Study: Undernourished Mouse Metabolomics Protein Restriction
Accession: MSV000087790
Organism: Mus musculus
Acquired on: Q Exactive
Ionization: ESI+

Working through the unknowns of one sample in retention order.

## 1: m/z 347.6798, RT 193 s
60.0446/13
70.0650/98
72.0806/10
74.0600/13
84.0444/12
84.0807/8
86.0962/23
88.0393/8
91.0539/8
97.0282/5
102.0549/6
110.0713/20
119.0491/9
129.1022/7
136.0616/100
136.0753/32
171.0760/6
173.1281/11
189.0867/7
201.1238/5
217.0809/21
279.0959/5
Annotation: Fragments with one fitting formula: 136.0753 C8H10NO+, 136.0616 C5H6N5+, 129.1022 C6H13N2O+, 110.0713 C5H8N3+, 102.0549 C4H8NO2+, 97.0282 C5H5O2+, 91.0539 C7H7+, 88.0393 C3H6NO2+, 86.0962 C5H12N+, 84.0807 C5H10N+, 84.0444 C4H6NO+, 74.0600 C3H8NO+, 72.0806 C4H10N+, 70.0650 C4H8N+, 60.0446 C2H6NO+. Commonly read as 136.0753 (tyrosine immonium), 136.0616 (protonated adenine), 110.0713 (histidine immonium), though other structures fit. No formula scored well. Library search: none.

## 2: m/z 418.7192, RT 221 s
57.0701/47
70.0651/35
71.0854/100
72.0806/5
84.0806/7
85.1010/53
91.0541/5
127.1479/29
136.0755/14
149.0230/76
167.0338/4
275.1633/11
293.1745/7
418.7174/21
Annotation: Fragments with one fitting formula: 136.0755 C8H10NO+, 127.1479 C9H19+, 85.1010 C6H13+, 84.0806 C5H10N+, 72.0806 C4H10N+, 71.0854 C5H11+, 70.0651 C4H8N+, 57.0701 C4H9+. Commonly read as 70.0651 (proline immonium), though other structures fit. No formula scored well. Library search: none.

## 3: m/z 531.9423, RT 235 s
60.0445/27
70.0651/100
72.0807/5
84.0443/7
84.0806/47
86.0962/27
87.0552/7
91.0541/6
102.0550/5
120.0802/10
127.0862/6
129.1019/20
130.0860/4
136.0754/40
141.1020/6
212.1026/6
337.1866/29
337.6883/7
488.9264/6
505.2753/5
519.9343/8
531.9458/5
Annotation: Fragments with one fitting formula: 141.1020 C7H13N2O+, 136.0754 C8H10NO+, 129.1019 C6H13N2O+, 127.0862 C6H11N2O+, 120.0802 C8H10N+, 102.0550 C4H8NO2+, 91.0541 C7H7+, 87.0552 C3H7N2O+, 86.0962 C5H12N+, 84.0806 C5H10N+, 84.0443 C4H6NO+, 72.0807 C4H10N+, 70.0651 C4H8N+, 60.0445 C2H6NO+. Commonly read as 136.0754 (tyrosine immonium), 86.0962 (leucine or isoleucine immonium), 84.0806 (lysine or pipecolate immonium), though other structures fit. No formula scored well. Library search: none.

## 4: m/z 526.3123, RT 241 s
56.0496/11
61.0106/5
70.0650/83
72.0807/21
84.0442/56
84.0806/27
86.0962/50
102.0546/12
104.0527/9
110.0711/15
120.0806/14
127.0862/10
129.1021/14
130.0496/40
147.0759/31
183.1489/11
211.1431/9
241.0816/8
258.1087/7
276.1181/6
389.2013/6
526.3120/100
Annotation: Best ion formula, uncertain: C26H44N3O8+. Estimated probability 0.52.
Peaks:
56.0496 C3H6N+
70.0650 C4H8N+
72.0807 C4H10N+
84.0442 C4H6NO+
84.0806 C5H10N+
86.0962 C5H12N+
102.0546 C4H8NO2+
110.0711 C5H8N3+
120.0806 C8H10N+
127.0862 C6H11N2O+
129.1021 C6H13N2O+
130.0496 C5H8NO3+
147.0759 C5H11N2O3+
183.1489 C10H19N2O+
211.1431 C11H19N2O2+
241.0816 C10H13N2O5+
258.1087 C10H16N3O5+
276.1181 C10H18N3O6+
526.3120 precursor

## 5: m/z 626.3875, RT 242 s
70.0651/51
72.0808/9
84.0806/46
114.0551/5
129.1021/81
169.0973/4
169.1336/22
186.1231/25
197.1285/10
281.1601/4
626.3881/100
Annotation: Best ion formula, uncertain: C29H52N7O8+. Estimated probability 0.75.
Peaks:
70.0651 C4H8N+
72.0808 C4H10N+
84.0806 C5H10N+
114.0551 C5H8NO2+
129.1021 C6H13N2O+
169.0973 C8H13N2O2+
169.1336 C9H17N2O+
186.1231 C8H16N3O2+
197.1285 C10H17N2O2+
281.1601 C13H21N4O3+
626.3881 precursor

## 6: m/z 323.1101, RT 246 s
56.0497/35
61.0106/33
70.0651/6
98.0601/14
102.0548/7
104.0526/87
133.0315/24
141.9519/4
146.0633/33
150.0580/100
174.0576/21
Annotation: [M+H]+ of C12H22N2O4S2; probably CSCCC(NC(=O)C(CCSC)NC(C)=O)C(=O)O or a near isomer. Likely class: Carboxylic acids and derivatives. Estimated probability 0.76.
Peaks:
56.0497 C3H6N+
61.0106 C2H5S+
70.0651 C4H8N+
98.0601 C5H8NO+
102.0548 C4H8NO2+
104.0526 C4H10NS+
133.0315 C5H9O2S+
146.0633 C6H12NOS+
150.0580 C5H12NO2S+
174.0576 C7H12NO2S+
Ranked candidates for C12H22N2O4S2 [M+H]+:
0.76 CSCCC(NC(=O)C(CCSC)NC(C)=O)C(=O)O
0.24 none of these

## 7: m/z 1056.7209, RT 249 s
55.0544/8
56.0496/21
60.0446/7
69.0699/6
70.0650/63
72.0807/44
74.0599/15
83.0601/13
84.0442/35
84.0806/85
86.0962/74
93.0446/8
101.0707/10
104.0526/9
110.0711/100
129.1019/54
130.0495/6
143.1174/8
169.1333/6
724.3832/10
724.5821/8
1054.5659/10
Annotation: Fragments with one fitting formula: 169.1333 C9H17N2O+, 143.1174 C7H15N2O+, 130.0495 C5H8NO3+, 129.1019 C6H13N2O+, 110.0711 C5H8N3+, 101.0707 C4H9N2O+, 93.0446 C5H5N2+, 86.0962 C5H12N+, 84.0806 C5H10N+, 84.0442 C4H6NO+, 83.0601 C4H7N2+, 74.0599 C3H8NO+, 72.0807 C4H10N+, 70.0650 C4H8N+, 69.0699 C5H9+, 60.0446 C2H6NO+, 56.0496 C3H6N+, 55.0544 C4H7+. Commonly read as 110.0711 (histidine immonium), 86.0962 (leucine or isoleucine immonium), 84.0806 (lysine or pipecolate immonium), though other structures fit. No formula scored well. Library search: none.

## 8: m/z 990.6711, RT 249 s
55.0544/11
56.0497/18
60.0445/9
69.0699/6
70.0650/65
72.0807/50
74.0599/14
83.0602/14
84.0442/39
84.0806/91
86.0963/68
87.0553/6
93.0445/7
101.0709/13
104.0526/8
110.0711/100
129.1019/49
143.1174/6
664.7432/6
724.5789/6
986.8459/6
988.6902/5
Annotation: Fragments with one fitting formula: 143.1174 C7H15N2O+, 129.1019 C6H13N2O+, 110.0711 C5H8N3+, 101.0709 C4H9N2O+, 93.0445 C5H5N2+, 87.0553 C3H7N2O+, 86.0963 C5H12N+, 84.0806 C5H10N+, 84.0442 C4H6NO+, 83.0602 C4H7N2+, 74.0599 C3H8NO+, 72.0807 C4H10N+, 70.0650 C4H8N+, 69.0699 C5H9+, 60.0445 C2H6NO+, 56.0497 C3H6N+, 55.0544 C4H7+. Commonly read as 110.0711 (histidine immonium), 86.0963 (leucine or isoleucine immonium), 84.0806 (lysine or pipecolate immonium), though other structures fit. No formula scored well. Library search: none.

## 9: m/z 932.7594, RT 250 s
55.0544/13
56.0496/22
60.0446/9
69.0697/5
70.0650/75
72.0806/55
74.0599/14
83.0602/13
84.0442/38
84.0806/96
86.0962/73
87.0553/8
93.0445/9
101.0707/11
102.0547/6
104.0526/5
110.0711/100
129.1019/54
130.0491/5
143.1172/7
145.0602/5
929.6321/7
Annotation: Fragments with one fitting formula: 145.0602 C5H9N2O3+, 143.1172 C7H15N2O+, 129.1019 C6H13N2O+, 110.0711 C5H8N3+, 102.0547 C4H8NO2+, 101.0707 C4H9N2O+, 93.0445 C5H5N2+, 87.0553 C3H7N2O+, 86.0962 C5H12N+, 84.0806 C5H10N+, 84.0442 C4H6NO+, 83.0602 C4H7N2+, 74.0599 C3H8NO+, 72.0806 C4H10N+, 70.0650 C4H8N+, 69.0697 C5H9+, 60.0446 C2H6NO+, 56.0496 C3H6N+, 55.0544 C4H7+. Commonly read as 110.0711 (histidine immonium), 86.0962 (leucine or isoleucine immonium), 84.0806 (lysine or pipecolate immonium), though other structures fit. No formula scored well. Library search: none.

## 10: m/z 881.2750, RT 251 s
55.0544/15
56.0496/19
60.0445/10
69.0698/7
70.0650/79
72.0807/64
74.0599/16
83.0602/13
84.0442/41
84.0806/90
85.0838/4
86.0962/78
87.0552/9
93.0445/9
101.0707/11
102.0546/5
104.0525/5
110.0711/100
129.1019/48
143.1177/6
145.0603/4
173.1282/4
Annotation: Fragments with one fitting formula: 143.1177 C7H15N2O+, 129.1019 C6H13N2O+, 110.0711 C5H8N3+, 102.0546 C4H8NO2+, 101.0707 C4H9N2O+, 93.0445 C5H5N2+, 87.0552 C3H7N2O+, 86.0962 C5H12N+, 84.0806 C5H10N+, 84.0442 C4H6NO+, 83.0602 C4H7N2+, 74.0599 C3H8NO+, 72.0807 C4H10N+, 70.0650 C4H8N+, 69.0698 C5H9+, 60.0445 C2H6NO+, 56.0496 C3H6N+, 55.0544 C4H7+. Commonly read as 110.0711 (histidine immonium), 86.0962 (leucine or isoleucine immonium), 84.0806 (lysine or pipecolate immonium), though other structures fit. No formula scored well. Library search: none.

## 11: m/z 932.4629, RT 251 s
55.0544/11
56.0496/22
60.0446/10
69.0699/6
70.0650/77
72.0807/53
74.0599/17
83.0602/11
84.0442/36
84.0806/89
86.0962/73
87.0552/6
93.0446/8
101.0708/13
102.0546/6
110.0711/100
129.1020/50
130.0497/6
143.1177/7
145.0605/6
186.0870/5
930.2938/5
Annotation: Fragments with one fitting formula: 145.0605 C5H9N2O3+, 143.1177 C7H15N2O+, 130.0497 C5H8NO3+, 129.1020 C6H13N2O+, 110.0711 C5H8N3+, 102.0546 C4H8NO2+, 101.0708 C4H9N2O+, 93.0446 C5H5N2+, 87.0552 C3H7N2O+, 86.0962 C5H12N+, 84.0806 C5H10N+, 84.0442 C4H6NO+, 83.0602 C4H7N2+, 74.0599 C3H8NO+, 72.0807 C4H10N+, 70.0650 C4H8N+, 69.0699 C5H9+, 60.0446 C2H6NO+, 56.0496 C3H6N+, 55.0544 C4H7+. Commonly read as 110.0711 (histidine immonium), 86.0962 (leucine or isoleucine immonium), 84.0806 (lysine or pipecolate immonium), though other structures fit. No formula scored well. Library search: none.

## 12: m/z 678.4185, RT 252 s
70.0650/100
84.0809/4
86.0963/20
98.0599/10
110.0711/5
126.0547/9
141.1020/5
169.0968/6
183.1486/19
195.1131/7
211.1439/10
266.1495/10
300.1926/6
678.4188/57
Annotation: Fragments with one fitting formula: 169.0968 C8H13N2O2+, 126.0547 C6H8NO2+, 110.0711 C5H8N3+, 98.0599 C5H8NO+, 86.0963 C5H12N+, 70.0650 C4H8N+. Commonly read as 86.0963 (leucine or isoleucine immonium), 70.0650 (proline immonium), though other structures fit. Formula candidates: C33H56N7O8+, score 0.12. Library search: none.

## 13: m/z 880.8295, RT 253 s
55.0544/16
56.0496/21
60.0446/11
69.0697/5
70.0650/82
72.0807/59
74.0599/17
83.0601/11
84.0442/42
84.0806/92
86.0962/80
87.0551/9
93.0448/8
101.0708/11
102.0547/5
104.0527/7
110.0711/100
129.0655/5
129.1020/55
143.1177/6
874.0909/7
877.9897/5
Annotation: Fragments with one fitting formula: 143.1177 C7H15N2O+, 129.1020 C6H13N2O+, 129.0655 C5H9N2O2+, 110.0711 C5H8N3+, 102.0547 C4H8NO2+, 101.0708 C4H9N2O+, 93.0448 C5H5N2+, 87.0551 C3H7N2O+, 86.0962 C5H12N+, 84.0806 C5H10N+, 84.0442 C4H6NO+, 83.0601 C4H7N2+, 74.0599 C3H8NO+, 72.0807 C4H10N+, 70.0650 C4H8N+, 60.0446 C2H6NO+, 56.0496 C3H6N+, 55.0544 C4H7+. Commonly read as 110.0711 (histidine immonium), 86.0962 (leucine or isoleucine immonium), 84.0806 (lysine or pipecolate immonium), though other structures fit. No formula scored well. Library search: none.

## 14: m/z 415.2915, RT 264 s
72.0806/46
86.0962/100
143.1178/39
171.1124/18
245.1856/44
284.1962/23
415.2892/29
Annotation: [M+H]+ of C20H38N4O5; a weak lead is CC(C)CC(NC(=O)C(CC(C)C)NC(=O)C(NC(=O)C(C)N)C(C)C)C(=O)O or something close to it. Likely class: Polypeptides. Estimated probability 0.51.
Peaks:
72.0806 C4H10N+
86.0962 C5H12N+
143.1178 C7H15N2O+
171.1124 C8H15N2O2+
245.1856 C12H25N2O3+
284.1962 C14H26N3O3+
415.2892 precursor

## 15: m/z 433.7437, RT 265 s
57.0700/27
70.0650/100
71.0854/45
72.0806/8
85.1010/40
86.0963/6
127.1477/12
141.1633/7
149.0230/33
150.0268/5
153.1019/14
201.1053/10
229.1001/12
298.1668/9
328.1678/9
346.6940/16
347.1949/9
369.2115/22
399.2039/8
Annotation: Fragments with one fitting formula: 153.1019 C8H13N2O+, 141.1633 C10H21+, 127.1477 C9H19+, 86.0963 C5H12N+, 85.1010 C6H13+, 72.0806 C4H10N+, 71.0854 C5H11+, 70.0650 C4H8N+, 57.0700 C4H9+. Commonly read as 70.0650 (proline immonium), though other structures fit. No formula scored well. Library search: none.
